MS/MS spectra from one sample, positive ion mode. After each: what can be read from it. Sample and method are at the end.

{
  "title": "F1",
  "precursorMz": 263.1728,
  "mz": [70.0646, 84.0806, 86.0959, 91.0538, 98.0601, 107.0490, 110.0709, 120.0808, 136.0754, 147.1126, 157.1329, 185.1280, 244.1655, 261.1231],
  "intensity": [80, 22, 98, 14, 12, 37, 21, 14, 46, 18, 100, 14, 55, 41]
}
Fragments with one fitting formula: 157.1329 C8H17N2O+, 147.1126 C6H15N2O2+, 98.0601 C5H8NO+, 86.0959 C5H12N+, 84.0806 C5H10N+, 70.0646 C4H8N+. Commonly read as 86.0959 (leucine or isoleucine immonium), 84.0806 (lysine or pipecolate immonium), 70.0646 (proline immonium), though other structures fit. Elutes at 1.3 min.

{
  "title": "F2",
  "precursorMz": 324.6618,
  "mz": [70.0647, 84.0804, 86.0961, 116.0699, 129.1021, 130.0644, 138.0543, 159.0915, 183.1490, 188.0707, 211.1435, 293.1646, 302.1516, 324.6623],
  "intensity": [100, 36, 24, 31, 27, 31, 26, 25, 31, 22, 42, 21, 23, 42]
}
Fragments with one fitting formula: 116.0699 C5H10NO2+, 86.0961 C5H12N+, 84.0804 C5H10N+, 70.0647 C4H8N+. Commonly read as 86.0961 (leucine or isoleucine immonium), 84.0804 (lysine or pipecolate immonium), 70.0647 (proline immonium), though other structures fit. Elutes at 1.6 min.

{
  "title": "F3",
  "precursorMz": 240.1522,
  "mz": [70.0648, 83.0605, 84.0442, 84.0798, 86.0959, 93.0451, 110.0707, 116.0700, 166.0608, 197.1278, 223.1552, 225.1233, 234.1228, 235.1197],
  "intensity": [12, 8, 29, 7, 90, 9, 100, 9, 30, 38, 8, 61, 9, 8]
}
Fragments with one fitting formula: 110.0707 C5H8N3+, 93.0451 C5H5N2+, 86.0959 C5H12N+, 83.0605 C4H7N2+, 70.0648 C4H8N+. Commonly read as 110.0707 (histidine immonium), 86.0959 (leucine or isoleucine immonium), though other structures fit. Elutes at 1.3 min.

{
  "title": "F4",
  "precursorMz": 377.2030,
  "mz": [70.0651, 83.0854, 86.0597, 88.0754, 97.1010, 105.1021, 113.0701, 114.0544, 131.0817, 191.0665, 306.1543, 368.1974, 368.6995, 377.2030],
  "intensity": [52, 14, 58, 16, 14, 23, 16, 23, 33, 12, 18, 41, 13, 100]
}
Fragments with one fitting formula: 114.0544 C5H8NO2+, 113.0701 C5H9N2O+, 105.1021 C4H13N2O+, 97.1010 C7H13+, 88.0754 C4H10NO+, 86.0597 C4H8NO+, 83.0854 C6H11+, 70.0651 C4H8N+. Commonly read as 70.0651 (proline immonium), though other structures fit. Elutes at 2.2 min.

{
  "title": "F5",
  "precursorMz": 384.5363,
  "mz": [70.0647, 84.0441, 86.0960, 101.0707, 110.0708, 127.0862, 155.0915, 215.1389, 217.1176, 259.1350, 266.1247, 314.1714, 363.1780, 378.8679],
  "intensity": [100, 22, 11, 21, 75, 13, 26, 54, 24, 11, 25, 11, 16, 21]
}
Fragments with one fitting formula: 127.0862 C6H11N2O+, 110.0708 C5H8N3+, 101.0707 C4H9N2O+, 86.0960 C5H12N+, 84.0441 C4H6NO+, 70.0647 C4H8N+. Commonly read as 110.0708 (histidine immonium), 84.0441 (glutamate or glutamine fragment), 70.0647 (proline immonium), though other structures fit. Elutes at 1.3 min.

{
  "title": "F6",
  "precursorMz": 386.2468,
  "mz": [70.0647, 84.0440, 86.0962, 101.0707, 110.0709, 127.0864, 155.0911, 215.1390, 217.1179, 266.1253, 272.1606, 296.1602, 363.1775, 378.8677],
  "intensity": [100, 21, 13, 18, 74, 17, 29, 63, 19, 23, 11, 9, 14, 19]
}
Likely formula C18H32N4O5 ([M+H]+, ion C18H33N4O5+). The selected precursor is its M+1 isotope peak. Elutes at 1.4 min.

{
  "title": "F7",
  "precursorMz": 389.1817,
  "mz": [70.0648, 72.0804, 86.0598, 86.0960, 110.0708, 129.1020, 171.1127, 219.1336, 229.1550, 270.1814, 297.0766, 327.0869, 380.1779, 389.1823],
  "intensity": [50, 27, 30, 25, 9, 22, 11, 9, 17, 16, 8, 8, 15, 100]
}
Fragments with one fitting formula: 171.1127 C8H15N2O2+, 129.1020 C6H13N2O+, 110.0708 C5H8N3+, 86.0960 C5H12N+, 86.0598 C4H8NO+, 72.0804 C4H10N+, 70.0648 C4H8N+. Commonly read as 110.0708 (histidine immonium), 86.0960 (leucine or isoleucine immonium), 70.0648 (proline immonium), though other structures fit. Formula candidates: C19H25N4O5+ (80% of fragment height). Elutes at 1.3 min.

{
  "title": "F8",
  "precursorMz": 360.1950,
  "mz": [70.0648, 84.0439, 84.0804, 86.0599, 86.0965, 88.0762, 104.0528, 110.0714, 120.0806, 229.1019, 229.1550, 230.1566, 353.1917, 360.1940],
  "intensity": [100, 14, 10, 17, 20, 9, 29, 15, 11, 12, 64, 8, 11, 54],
  "label": ["C4H8N+", "C4H6NO+", "C5H10N+", "C4H8NO+", "C5H12N+", "C4H10NO+", "C4H10NS+", "C5H8N3+", "C8H10N+", "", "C11H21N2O3+", "", "", "precursor"]
}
[M+H]+ of C16H29N3O4S; a weak lead is Met-Pro-Ile, CCC(C)C(NC(=O)C1CCCN1C(=O)C(N)CCSC)C(=O)O or something close to it. Elutes at 1.7 min.
Chance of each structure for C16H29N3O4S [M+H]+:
  Met-Pro-Ile, CCC(C)C(NC(=O)C1CCCN1C(=O)C(N)CCSC)C(=O)O, p=0.12
  Met-Pro-Leu, CSCCC(N)C(=O)N1CCCC1C(=O)NC(CC(C)C)C(=O)O, p=0.05
  other, p=0.83

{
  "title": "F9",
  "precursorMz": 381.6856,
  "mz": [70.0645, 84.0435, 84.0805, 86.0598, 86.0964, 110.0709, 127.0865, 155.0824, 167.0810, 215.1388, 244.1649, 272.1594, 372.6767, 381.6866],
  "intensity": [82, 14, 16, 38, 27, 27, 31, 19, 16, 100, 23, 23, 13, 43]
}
Fragments with one fitting formula: 167.0810 C8H11N2O2+, 127.0865 C6H11N2O+, 110.0709 C5H8N3+, 86.0964 C5H12N+, 86.0598 C4H8NO+, 84.0805 C5H10N+, 84.0435 C4H6NO+, 70.0645 C4H8N+. Commonly read as 110.0709 (histidine immonium), 86.0964 (leucine or isoleucine immonium), 84.0805 (lysine or pipecolate immonium), though other structures fit. Elutes at 1.1 min.

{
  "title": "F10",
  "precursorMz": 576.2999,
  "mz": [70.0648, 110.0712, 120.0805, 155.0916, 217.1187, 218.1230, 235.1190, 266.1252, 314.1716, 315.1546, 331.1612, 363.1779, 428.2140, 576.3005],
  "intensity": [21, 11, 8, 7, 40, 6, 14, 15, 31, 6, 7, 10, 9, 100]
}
Fragments with one fitting formula: 155.0916 C6H11N4O+, 120.0805 C8H10N+, 110.0712 C5H8N3+, 70.0648 C4H8N+. Commonly read as 120.0805 (phenylalanine immonium), 110.0712 (histidine immonium), 70.0648 (proline immonium), though other structures fit. Elutes at 1.2 min.

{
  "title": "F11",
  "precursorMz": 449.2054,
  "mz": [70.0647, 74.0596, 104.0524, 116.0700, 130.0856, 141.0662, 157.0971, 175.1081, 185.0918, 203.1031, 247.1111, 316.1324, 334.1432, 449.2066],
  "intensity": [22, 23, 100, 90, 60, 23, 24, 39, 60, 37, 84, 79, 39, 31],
  "label": ["C4H8N+", "C3H8NO+", "C4H10NS+", "C5H10NO2+", "C6H12NO2+", "C6H9N2O2+", "C7H13N2O2+", "C7H15N2O3+", "C8H13N2O3+", "", "C10H19N2O3S+", "C13H22N3O4S+", "C13H24N3O5S+", "precursor"]
}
[M+H]+ of C18H32N4O7S; a weak lead is CSCCC(NC(=O)C(NC(=O)C(N)C(C)O)C(C)O)C(=O)N1CCCC1C(=O)O or something close to it. Class: Carboxylic acids and derivatives. Elutes at 1.4 min.
Chance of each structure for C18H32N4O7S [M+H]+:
  CSCCC(NC(=O)C(NC(=O)C(N)C(C)O)C(C)O)C(=O)N1CCCC1C(=O)O, p=0.54
  other, p=0.46

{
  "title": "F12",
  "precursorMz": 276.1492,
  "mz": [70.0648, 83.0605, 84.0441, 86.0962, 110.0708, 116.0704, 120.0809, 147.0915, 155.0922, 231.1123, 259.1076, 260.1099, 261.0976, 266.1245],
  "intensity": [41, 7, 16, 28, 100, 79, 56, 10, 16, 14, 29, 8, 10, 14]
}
Fragments with one fitting formula: 155.0922 C6H11N4O+, 110.0708 C5H8N3+, 86.0962 C5H12N+, 83.0605 C4H7N2+, 70.0648 C4H8N+. Commonly read as 110.0708 (histidine immonium), 86.0962 (leucine or isoleucine immonium), 70.0648 (proline immonium), though other structures fit. Elutes at 1.2 min.

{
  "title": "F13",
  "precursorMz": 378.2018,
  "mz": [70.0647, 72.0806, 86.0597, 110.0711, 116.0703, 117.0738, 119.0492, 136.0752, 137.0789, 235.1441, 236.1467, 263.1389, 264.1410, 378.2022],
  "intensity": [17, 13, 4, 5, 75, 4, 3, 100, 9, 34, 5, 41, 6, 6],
  "label": ["C4H8N+", "C4H10N+", "C4H8NO+", "C5H8N3+", "C5H10NO2+", "", "", "C8H10NO+", "", "C13H19N2O2+", "", "C14H19N2O3+", "", "precursor"]
}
[M+H]+ of C19H27N3O5; a weak lead is Tyr-Val-Pro, CC(C)C(NC(=O)C(N)Cc1ccc(O)cc1)C(=O)N1CCCC1C(=O)O or something close to it. Class: Carboxylic acids and derivatives. Elutes at 1.3 min.
Chance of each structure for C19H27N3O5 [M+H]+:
  Val-Tyr-Pro, CC(C)C(N)C(=O)NC(Cc1ccc(O)cc1)C(=O)N1CCCC1C(=O)O, p=0.27
  Tyr-Val-Pro, CC(C)C(NC(=O)C(N)Cc1ccc(O)cc1)C(=O)N1CCCC1C(=O)O, p=0.20
  other, p=0.53

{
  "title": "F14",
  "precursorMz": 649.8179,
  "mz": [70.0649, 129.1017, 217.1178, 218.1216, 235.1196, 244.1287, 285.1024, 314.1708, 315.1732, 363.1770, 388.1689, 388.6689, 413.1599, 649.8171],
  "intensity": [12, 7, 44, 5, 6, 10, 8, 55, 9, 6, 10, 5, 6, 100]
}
Fragments with one fitting formula: 129.1017 C6H13N2O+, 70.0649 C4H8N+. Commonly read as 70.0649 (proline immonium), though other structures fit. Elutes at 1.6 min.

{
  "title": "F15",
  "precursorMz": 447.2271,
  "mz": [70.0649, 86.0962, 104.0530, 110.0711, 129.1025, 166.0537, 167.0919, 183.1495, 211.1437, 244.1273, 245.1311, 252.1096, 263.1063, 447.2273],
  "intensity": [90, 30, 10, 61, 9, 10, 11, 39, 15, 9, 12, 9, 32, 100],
  "label": ["C4H8N+", "C5H12N+", "C4H10NS+", "C5H8N3+", "C6H13N2O+", "C5H12NO3S+", "", "C10H19N2O+", "C11H19N2O2+", "", "", "", "C10H19N2O4S+", "precursor"]
}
Tentative composition C19H35N4O6S+. Elutes at 1.2 min.

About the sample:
Organism or sample type: Burkholderia cenocepacia
MS platform: impact II
Method: positive mode, impact II
Extract: C18 SPE
Strain: J2315
Medium: M9 minimal medium
Data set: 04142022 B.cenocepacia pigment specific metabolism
